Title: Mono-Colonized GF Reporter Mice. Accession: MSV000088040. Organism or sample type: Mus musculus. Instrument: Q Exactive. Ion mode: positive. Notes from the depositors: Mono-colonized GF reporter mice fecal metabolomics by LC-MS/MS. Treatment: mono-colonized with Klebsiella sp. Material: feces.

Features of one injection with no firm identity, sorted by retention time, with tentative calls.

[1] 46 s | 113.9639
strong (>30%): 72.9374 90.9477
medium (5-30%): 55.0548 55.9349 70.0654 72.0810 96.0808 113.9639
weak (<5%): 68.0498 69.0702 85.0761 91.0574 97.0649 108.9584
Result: Likely iron adduct ion: FeC2H4NO+. A better scan would help confirm this. (p = 0.95)

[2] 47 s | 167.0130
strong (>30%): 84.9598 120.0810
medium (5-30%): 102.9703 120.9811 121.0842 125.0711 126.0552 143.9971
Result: Likely calcium adduct ion: CaC5H7N2O2+. (p = 0.86)

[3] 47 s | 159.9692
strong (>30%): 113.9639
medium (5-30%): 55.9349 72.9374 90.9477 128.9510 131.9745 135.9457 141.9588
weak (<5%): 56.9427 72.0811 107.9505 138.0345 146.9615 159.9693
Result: Reads as inorganic or metal-containing ion. (p = 0.80)

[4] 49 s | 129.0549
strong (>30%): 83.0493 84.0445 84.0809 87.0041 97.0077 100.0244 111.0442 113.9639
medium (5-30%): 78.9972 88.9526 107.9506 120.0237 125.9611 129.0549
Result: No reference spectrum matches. Formula: undetermined. Losses from the precursor: H2O to 111.0442, CH2O2 to 83.0493. Small ions: 111.0442 C6H7O2+, 84.0445 C4H6NO+, 83.0493 C5H7O+.

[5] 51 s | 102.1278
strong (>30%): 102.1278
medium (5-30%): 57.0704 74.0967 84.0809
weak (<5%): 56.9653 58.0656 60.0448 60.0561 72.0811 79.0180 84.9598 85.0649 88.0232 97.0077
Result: [M+H]+ of C6H15N; best candidate, uncertain: Triethylamine, CCN(CC)CC. Class: Organonitrogen compounds. (p = 0.70).
Possible structures for C6H15N [M+H]+ (probability): Triethylamine, CCN(CC)CC: 0.70; N,N-dimethylbutylamine, CCCCN(C)C: 0.03; not listed: 0.27

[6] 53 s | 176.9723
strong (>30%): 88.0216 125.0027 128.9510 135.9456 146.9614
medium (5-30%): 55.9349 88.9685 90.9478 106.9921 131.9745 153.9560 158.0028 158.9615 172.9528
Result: Reads as inorganic or metal-containing ion. (p = 0.80)

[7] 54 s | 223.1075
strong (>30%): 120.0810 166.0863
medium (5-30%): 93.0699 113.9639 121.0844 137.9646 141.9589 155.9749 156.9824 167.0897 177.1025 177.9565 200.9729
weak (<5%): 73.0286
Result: [M+H]+ of C11H14N2O3; probably Glycyl-phenylalanine, NCC(=O)NC(Cc1ccccc1)C(=O)O or a near isomer. Class: Carboxylic acids and derivatives. (p = 0.87).
Possible structures for C11H14N2O3 [M+H]+ (probability): Glycyl-phenylalanine, NCC(=O)NC(Cc1ccccc1)C(=O)O: 0.87; not listed: 0.13

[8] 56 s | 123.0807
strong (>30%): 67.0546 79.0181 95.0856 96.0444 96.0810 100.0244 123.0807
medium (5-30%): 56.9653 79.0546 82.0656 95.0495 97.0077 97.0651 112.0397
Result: Composition C8H11O+; not identified further.

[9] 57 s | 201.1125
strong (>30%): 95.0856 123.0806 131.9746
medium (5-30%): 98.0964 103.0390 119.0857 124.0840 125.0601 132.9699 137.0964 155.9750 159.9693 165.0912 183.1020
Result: Ion C10H17O4+, likely [M+H]+ of C10H16O4; structure open. (p = 0.74)

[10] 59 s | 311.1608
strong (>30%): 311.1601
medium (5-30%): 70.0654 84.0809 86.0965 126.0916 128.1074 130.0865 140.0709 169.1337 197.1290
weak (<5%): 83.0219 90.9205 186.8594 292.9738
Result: Ion C15H23N2O5+, likely [M+H]+ of C15H22N2O5; structure open. Class: Carboxylic acids and derivatives. (p = 0.82)

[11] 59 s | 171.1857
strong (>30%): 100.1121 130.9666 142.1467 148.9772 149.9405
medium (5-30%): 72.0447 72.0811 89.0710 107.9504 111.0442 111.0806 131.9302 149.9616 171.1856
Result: Composition C10H23N2+; not identified further. A better scan would help confirm this. Much of the strong signal is not assigned to this ion.

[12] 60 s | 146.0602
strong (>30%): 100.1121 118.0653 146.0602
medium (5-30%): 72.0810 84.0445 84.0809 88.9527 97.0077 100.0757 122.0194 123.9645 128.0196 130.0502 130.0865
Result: Composition C9H8NO+; not identified further. A better scan would help confirm this. Much of the strong signal is not assigned to this ion.

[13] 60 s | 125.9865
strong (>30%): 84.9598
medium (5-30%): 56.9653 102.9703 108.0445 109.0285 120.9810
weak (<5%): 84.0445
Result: Likely calcium adduct ion: CaC3H4NO2+. (p = 0.65)

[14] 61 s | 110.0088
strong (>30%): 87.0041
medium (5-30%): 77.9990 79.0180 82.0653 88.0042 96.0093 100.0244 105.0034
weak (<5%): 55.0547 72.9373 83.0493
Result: Likely magnesium adduct ion: MgC3H4NO2+. (p = 0.94)

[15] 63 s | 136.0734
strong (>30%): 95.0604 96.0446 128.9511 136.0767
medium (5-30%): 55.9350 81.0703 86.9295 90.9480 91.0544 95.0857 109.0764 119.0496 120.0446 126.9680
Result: Best ion formula, uncertain: C8H10NO+.
